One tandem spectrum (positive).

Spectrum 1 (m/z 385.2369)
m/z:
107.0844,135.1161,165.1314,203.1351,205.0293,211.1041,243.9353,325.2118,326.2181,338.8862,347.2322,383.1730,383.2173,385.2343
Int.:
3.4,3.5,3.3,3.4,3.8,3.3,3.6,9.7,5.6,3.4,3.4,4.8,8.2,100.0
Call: Best ion formula, uncertain: C22H34NaO4+. Observed at 5.9 min.

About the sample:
Organism: Cyanobacteria
Mass spectrometer: maXis
Preparation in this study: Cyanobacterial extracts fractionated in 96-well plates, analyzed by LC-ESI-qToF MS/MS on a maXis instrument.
Method: LC-ESI-qToF MS/MS, maXis
Study: Cyanobacteria
MassIVE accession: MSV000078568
